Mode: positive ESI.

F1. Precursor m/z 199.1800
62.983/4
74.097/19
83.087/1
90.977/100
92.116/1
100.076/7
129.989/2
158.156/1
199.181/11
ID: Main product ions: 100.076 C5H10NO+, 74.097 C4H12N+. Ion formula probably C11H23N2O+. Some main peaks are unassigned, so the spectrum may be mixed. RT 11.8 min.

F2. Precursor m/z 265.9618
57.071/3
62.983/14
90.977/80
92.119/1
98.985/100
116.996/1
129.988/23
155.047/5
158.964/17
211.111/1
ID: Reads as inorganic or metal-containing ion. RT 11.8 min.

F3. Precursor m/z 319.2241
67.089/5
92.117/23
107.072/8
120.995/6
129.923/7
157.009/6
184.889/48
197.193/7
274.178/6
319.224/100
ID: Ion formula C18H32NaO3+; adduct and structure open. This ion alone may not settle the call. RT 11.7 min.

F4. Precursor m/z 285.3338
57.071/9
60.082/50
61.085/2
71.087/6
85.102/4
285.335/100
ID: Ion formula probably C19H42N+. What was isolated is the M+1 isotope of that ion. RT 11.8 min.

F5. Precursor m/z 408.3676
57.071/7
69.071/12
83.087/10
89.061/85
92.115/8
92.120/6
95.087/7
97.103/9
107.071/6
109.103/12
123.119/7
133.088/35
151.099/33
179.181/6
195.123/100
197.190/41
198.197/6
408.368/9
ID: [M+NH4]+ of C22H46O5; a weak lead is 2-[2-[2-(2-tetradecoxyethoxy)ethoxy]ethoxy]ethanol, CCCCCCCCCCCCCCOCCOCCOCCOCCO or something close to it. Class: Organooxygen compounds. This scan alone may not settle the call. RT 11.7 min.
Structure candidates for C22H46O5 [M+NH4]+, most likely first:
  2-[2-[2-(2-tetradecoxyethoxy)ethoxy]ethoxy]ethanol, CCCCCCCCCCCCCCOCCOCCOCCOCCO 0.59
  other 0.41

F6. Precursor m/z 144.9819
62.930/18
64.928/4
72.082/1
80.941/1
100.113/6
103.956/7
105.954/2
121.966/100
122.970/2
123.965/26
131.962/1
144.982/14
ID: Reads as inorganic or metal-containing ion. RT 11.7 min.

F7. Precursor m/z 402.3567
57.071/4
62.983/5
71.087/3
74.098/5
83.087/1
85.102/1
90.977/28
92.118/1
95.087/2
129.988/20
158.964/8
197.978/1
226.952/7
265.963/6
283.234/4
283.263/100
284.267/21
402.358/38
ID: Ion formula probably C23H48NO4+. RT 11.8 min.
Structure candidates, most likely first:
  2-hexadecanoyloxyethyl-bis(2-hydroxyethyl)-methylazanium, CCCCCCCCCCCCCCCC(=O)OCC[N+](C)(CCO)CCO as [M]+ 0.37
  2-(2-prop-2-enoxyethoxy)ethyl hexadecanoate, C=CCOCCOCCOC(=O)CCCCCCCCCCCCCCC as [M+NH4]+ 0.04
  other 0.59

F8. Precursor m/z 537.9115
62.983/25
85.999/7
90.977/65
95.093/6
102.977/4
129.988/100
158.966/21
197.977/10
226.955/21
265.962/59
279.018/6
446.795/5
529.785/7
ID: Reads as inorganic or metal-containing ion. RT 11.7 min.

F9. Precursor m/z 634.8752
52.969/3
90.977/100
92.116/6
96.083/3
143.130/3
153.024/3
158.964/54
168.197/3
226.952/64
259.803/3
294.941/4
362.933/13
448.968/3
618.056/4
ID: Reads as inorganic or metal-containing ion. RT 11.7 min.

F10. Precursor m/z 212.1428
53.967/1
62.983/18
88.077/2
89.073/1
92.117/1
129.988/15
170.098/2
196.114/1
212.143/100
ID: By mass alone: 89.073 C3H9N2O+. Formula: undetermined. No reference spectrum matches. RT 11.8 min.

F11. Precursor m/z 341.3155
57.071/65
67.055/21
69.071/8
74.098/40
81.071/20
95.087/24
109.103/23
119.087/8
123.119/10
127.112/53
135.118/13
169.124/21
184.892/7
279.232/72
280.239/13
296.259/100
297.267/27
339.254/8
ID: Neutral losses: C2H7N to 296.259. Ion formula probably C20H41N2O2+. RT 11.8 min.

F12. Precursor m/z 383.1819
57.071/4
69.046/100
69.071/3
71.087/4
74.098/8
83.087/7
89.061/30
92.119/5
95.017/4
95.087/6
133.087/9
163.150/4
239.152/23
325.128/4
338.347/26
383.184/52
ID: By mass alone: 95.087 C7H11+, 89.061 C4H9O2+, 83.087 C6H11+, 74.098 C4H12N+, 69.046 C3H5N2+. Candidate ion formulas, none certain: C18H27N2O7+ (82% of fragment height). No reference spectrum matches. RT 11.8 min.

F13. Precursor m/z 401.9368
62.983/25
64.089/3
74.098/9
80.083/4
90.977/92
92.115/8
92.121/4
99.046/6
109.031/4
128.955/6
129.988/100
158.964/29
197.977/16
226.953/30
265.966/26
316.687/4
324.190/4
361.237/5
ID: Reads as inorganic or metal-containing ion. RT 11.7 min.

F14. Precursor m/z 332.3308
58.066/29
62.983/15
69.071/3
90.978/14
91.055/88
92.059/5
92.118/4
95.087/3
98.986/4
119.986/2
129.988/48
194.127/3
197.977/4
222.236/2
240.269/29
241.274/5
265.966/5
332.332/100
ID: [M]+ of C23H42N; a weak lead is Benzyl-dimethyl-tetradecylammonium, CCCCCCCCCCCCCC[N+](C)(C)Cc1ccccc1 or something close to it. Class: Benzene and substituted derivatives. This scan alone may not settle the call. RT 11.7 min.
Structure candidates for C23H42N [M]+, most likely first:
  Benzyl-dimethyl-tetradecylammonium, CCCCCCCCCCCCCC[N+](C)(C)Cc1ccccc1 0.51
  other 0.49

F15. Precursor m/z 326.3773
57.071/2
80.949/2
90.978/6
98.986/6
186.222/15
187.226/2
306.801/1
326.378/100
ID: [M]+ of C22H48N; a weak lead is Didecyl-dimethylammonium, CCCCCCCCCC[N+](C)(C)CCCCCCCCCC or something close to it. Class: Organonitrogen compounds. This scan alone may not settle the call. RT 11.8 min.
Structure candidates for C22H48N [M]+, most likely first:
  Didecyl-dimethylammonium, CCCCCCCCCC[N+](C)(C)CCCCCCCCCC 0.52
  other 0.48

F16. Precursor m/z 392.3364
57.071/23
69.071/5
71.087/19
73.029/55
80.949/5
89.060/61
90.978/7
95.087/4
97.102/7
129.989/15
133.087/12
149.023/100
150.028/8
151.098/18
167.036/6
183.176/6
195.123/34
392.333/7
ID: Assigned ions: 195.123 C8H19O5+, 73.029 C3H5O2+, 71.087 C5H11+, 57.071 C4H9+. C21H46NO5+; most likely C21H42O5 as [M+NH4]+. No structure assigned. RT 11.7 min.
Structure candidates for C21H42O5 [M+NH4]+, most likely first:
  CCCCCCCCCCCCCCOCCOCCOCCOC=O (in silico) 0.19
  other 0.81

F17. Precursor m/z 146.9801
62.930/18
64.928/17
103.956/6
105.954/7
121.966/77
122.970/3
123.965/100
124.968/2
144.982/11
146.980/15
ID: Reads as inorganic or metal-containing ion. RT 11.7 min.

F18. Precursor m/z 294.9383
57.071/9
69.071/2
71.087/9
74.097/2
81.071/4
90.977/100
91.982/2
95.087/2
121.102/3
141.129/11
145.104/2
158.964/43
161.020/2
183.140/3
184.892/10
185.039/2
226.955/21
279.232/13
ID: Reads as inorganic or metal-containing ion. RT 11.8 min.

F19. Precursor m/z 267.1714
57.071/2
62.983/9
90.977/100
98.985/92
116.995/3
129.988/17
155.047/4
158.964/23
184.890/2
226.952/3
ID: Ion formula C12H28O4P+; adduct and structure open. Some main peaks are unassigned, so the spectrum may be mixed. RT 11.8 min.

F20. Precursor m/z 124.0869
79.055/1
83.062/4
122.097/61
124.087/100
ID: Ion formula probably C6H10N3+. RT 11.7 min.

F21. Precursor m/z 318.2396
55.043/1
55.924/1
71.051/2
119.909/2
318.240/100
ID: Ion formula probably C18H33NNaO2+. This ion alone may not settle the call. RT 11.8 min.

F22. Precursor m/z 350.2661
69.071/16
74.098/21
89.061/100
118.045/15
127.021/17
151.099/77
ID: By mass alone: 89.061 C4H9O2+, 74.098 C4H12N+, 69.071 C5H9+. Candidate ion formulas, none certain: C21H36NO3+ (77% of fragment height). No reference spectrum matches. RT 11.8 min.

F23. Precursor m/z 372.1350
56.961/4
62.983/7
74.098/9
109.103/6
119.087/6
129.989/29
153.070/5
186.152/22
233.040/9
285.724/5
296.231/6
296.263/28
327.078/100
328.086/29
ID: Neutral losses: C2H7N to 327.078. By mass alone: 119.087 C9H11+, 109.103 C8H13+, 74.098 C4H12N+. Formula: undetermined. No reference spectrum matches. RT 11.8 min.

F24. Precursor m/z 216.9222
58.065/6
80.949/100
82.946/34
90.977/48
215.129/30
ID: Probably not a sample metabolite as such: salt cluster ion, C2O2ClF3Na3+. RT 11.8 min.

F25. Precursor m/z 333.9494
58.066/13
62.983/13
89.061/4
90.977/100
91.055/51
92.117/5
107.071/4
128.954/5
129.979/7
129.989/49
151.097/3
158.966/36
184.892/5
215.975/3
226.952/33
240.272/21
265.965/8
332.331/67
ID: Reads as inorganic or metal-containing ion. RT 11.7 min.

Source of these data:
Study organism: Law enforcement seizures, Powder
Study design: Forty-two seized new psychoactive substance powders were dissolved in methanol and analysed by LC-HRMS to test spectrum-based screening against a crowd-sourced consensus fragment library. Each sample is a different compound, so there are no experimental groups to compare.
Material: seized new psychoactive substance powder dissolved in methanol
Extract: methanol
Study: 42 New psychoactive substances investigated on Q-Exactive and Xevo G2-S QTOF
